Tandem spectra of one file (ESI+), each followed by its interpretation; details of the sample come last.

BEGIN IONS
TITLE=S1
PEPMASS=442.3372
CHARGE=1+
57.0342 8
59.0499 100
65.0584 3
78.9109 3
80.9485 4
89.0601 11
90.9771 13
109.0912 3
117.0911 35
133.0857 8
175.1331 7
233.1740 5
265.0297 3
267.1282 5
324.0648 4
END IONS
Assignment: Tentatively PPG (7), CC(O)COC(C)COC(C)COC(C)COC(C)COC(C)COC(C)CO (C21H44O8, [M+NH4]+). It comes off at 3.7 min.
Chance of each structure for C21H44O8 [M+NH4]+: 65% PPG (7), CC(O)COC(C)COC(C)COC(C)COC(C)COC(C)COC(C)CO; 6% CC(O)COCC(C)OCC(C)OCC(C)OCC(C)OCC(C)OCC(C)O; 29% not listed

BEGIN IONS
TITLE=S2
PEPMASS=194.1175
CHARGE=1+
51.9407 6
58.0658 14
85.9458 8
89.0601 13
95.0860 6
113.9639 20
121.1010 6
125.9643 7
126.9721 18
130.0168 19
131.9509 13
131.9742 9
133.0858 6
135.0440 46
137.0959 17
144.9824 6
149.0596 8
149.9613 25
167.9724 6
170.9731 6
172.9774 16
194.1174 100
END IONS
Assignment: Precursor loses C2H7N to 149.0596, C3H9N to 135.0440. Ion formula C11H16NO2+; adduct and structure open. This scan alone may not settle the call. It comes off at 3.5 min.

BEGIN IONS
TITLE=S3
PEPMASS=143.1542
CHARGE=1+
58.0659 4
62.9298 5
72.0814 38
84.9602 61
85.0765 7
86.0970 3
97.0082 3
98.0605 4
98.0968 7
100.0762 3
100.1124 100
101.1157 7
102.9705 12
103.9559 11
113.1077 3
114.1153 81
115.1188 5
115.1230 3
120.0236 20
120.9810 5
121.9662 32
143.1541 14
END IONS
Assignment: Ion C8H19N2+, likely [M+H]+ of C8H18N2; structure open. It comes off at 3.5 min.

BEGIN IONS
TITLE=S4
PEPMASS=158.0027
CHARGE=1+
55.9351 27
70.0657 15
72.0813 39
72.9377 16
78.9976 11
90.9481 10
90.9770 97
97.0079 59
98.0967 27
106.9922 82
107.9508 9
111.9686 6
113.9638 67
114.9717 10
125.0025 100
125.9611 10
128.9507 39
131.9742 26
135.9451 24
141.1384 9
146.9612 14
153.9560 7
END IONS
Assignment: No confident match or formula. It comes off at 3.4 min.

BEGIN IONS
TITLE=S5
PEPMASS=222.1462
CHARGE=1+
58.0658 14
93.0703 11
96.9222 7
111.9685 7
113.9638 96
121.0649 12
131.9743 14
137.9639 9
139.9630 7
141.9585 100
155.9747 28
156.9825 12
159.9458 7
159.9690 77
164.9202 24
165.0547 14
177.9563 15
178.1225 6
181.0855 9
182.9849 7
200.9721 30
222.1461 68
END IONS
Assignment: Ion formula C11H21NNaO2+; adduct and structure open. This ion alone may not settle the call. Much of the strong signal is not assigned to this ion. It comes off at 3.4 min.

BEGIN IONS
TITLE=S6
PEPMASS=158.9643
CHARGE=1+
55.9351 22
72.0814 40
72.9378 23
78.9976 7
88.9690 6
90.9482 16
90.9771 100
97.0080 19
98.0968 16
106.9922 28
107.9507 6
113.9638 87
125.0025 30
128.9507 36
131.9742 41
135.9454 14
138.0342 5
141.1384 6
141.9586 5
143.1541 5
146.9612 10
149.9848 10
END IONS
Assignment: Likely inorganic or metal-containing ion. It comes off at 3.6 min.

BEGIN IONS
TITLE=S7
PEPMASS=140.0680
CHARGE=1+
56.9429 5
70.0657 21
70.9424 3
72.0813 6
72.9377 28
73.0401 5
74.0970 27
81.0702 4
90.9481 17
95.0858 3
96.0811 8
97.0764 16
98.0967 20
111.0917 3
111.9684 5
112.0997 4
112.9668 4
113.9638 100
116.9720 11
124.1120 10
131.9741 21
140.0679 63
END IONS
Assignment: Not annotated. It comes off at 3.4 min.

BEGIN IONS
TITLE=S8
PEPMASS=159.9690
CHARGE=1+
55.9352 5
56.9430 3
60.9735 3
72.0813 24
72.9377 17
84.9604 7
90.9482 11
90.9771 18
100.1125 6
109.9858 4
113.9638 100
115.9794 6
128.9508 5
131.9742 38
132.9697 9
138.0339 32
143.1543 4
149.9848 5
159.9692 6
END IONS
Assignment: Likely inorganic or metal-containing ion. It comes off at 3.4 min.

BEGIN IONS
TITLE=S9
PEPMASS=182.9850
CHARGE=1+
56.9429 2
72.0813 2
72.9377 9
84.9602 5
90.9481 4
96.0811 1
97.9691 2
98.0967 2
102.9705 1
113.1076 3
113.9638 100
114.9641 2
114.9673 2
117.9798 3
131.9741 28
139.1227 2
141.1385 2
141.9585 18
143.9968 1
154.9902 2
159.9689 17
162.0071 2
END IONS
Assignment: Likely inorganic or metal-containing ion. It comes off at 3.7 min.

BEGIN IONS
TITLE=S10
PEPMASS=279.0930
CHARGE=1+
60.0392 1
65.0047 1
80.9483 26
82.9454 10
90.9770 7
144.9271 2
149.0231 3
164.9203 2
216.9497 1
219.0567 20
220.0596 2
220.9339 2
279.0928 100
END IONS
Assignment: Ion formula C18H16OP+; adduct and structure open. This scan alone may not settle the call. It comes off at 3.7 min.

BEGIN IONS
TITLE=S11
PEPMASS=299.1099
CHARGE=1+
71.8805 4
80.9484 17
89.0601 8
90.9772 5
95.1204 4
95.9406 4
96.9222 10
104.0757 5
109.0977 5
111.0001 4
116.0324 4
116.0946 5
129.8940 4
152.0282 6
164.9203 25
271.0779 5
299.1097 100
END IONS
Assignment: Precursor loses C2H4 to 271.0779. Ion formula C12H20NaO7+; adduct and structure open. This ion alone may not settle the call. It comes off at 3.6 min.

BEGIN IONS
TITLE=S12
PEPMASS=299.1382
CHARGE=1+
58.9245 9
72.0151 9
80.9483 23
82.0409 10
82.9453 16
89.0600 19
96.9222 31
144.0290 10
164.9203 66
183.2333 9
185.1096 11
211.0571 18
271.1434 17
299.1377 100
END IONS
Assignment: Precursor loses CO to 271.1434. By mass alone: 89.0600 C4H9O2+. It comes off at 3.6 min.

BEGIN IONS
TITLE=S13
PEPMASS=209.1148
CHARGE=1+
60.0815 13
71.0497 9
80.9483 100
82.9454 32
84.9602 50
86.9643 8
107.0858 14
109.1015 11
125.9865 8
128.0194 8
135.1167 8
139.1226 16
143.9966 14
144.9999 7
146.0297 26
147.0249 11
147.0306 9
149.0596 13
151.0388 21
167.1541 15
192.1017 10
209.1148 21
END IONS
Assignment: Ion formula C10H18NaO3+; adduct and structure open. This ion alone may not settle the call. Much of the strong signal is not assigned to this ion. It comes off at 3.4 min.

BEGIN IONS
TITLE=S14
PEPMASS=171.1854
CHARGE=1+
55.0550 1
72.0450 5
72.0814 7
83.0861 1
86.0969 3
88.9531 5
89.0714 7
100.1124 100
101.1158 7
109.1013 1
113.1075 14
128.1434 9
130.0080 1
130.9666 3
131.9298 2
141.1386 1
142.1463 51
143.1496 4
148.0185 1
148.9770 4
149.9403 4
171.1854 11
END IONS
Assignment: Fragments: 128.1434 C8H18N+, 113.1075 C6H13N2+, 100.1124 C6H14N+, 72.0814 C4H10N+. Ion C10H23N2+, likely [M+H]+ of C10H22N2; structure open. It comes off at 3.6 min.
Chance of each structure for C10H22N2 [M+H]+: 17% N,N,N',N'-tetraethylethene-1,2-diamine, CCN(C=CN(CC)CC)CC; 83% not listed

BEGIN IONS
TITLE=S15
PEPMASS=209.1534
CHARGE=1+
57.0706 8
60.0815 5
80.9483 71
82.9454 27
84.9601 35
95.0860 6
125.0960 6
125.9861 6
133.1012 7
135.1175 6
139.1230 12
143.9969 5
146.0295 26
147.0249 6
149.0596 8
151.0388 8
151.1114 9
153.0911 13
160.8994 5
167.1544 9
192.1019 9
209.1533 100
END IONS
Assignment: Precursor loses C4H8 to 153.0911. Ion formula C13H21O2+; adduct and structure open. This scan alone may not settle the call. Much of the strong signal is not assigned to this ion. It comes off at 3.7 min.

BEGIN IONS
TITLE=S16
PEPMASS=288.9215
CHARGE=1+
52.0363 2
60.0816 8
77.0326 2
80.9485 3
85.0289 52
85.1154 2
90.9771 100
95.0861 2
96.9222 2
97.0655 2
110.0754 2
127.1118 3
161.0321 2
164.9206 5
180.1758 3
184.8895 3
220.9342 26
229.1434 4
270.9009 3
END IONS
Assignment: Likely inorganic or metal-containing ion. This scan alone may not settle the call. It comes off at 3.5 min.

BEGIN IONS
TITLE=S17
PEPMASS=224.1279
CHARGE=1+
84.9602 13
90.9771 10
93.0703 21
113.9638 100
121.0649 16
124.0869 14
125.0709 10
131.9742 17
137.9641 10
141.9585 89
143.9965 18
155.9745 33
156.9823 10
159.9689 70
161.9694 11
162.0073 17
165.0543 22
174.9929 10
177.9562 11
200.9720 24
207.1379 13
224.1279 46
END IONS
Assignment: Precursor loses C3H9N to 165.0543. Tentative composition C12H18NO3+. The call may need more than this one scan. Much of the strong signal is not assigned to this ion. It comes off at 3.6 min.

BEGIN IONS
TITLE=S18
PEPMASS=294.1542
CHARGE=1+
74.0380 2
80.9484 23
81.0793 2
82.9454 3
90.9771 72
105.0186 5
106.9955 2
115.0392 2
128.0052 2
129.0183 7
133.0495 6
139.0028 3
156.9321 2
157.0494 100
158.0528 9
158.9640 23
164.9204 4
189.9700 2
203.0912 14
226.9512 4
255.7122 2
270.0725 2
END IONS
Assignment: Precursor loses C3H9NO2 to 203.0912. [M+NH4]+ of C12H20O7, probably Triethyl citrate, CCOC(=O)CC(O)(CC(=O)OCC)C(=O)OCC. Much of the strong signal is not assigned to this ion. It comes off at 3.6 min.

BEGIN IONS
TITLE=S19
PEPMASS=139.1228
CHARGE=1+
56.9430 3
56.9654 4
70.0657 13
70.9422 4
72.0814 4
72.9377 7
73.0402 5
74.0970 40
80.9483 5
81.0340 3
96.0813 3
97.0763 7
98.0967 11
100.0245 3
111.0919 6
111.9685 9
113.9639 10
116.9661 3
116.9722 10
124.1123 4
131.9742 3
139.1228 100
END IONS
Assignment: Precursor loses C2H4 to 111.0919, C3H6 to 97.0763. Tentative composition C8H15N2+. The call may need more than this one scan. It comes off at 3.4 min.

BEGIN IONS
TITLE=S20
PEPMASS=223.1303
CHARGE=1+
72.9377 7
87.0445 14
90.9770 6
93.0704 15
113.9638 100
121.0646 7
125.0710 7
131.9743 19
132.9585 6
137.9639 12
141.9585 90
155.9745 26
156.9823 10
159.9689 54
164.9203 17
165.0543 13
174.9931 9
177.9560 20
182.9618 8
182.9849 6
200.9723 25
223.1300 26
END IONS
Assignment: Ion formula C11H20NaO3+; adduct and structure open. This ion alone may not settle the call. Much of the strong signal is not assigned to this ion. It comes off at 3.8 min.

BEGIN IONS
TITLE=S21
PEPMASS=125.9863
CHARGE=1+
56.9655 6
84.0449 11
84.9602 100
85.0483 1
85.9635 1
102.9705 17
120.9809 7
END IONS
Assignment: Reads as calcium adduct ion (CaC3H4NO2+). It comes off at 3.5 min.

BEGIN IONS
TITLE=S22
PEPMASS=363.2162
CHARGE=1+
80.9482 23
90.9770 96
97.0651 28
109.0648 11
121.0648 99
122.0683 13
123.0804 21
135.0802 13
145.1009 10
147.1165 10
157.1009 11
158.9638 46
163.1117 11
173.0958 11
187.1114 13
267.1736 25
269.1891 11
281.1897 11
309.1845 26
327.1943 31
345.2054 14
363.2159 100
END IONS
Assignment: Precursor loses H2O to 345.2054, 3 H2O to 309.1845. Tentatively Hydrocortisone, CC12CCC(=O)C=C1CCC1C2C(O)CC2(C)C1CCC2(O)C(=O)CO (C21H30O5, [M+H]+). Class: Steroids and steroid derivatives. It comes off at 3.4 min.
Chance of each structure for C21H30O5 [M+H]+: 62% Hydrocortisone, CC12CCC(=O)C=C1CCC1C2C(O)CC2(C)C1CCC2(O)C(=O)CO; 5% CC12CCC(=O)C=C1CCC1(O)C2CCC2(C)C1CCC2(O)C(=O)CO; 5% 18-hydroxycorticosterone, CC12CCC(=O)C=C1CCC1C2C(O)CC2(CO)C(C(=O)CO)CCC12; 3% CC12CCC(=O)C=C1CCC1C2C(O)CC2(C)C1CCC21OC1(O)CO; 3% CC12CCC(=O)C=C1CCC1C3CCC(O)(C(=O)CO)C3(C)CCC12O; 22% not listed

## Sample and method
Organism: Homo sapiens
Instrument: Q Exactive
Sample: material: blood plasma
Project: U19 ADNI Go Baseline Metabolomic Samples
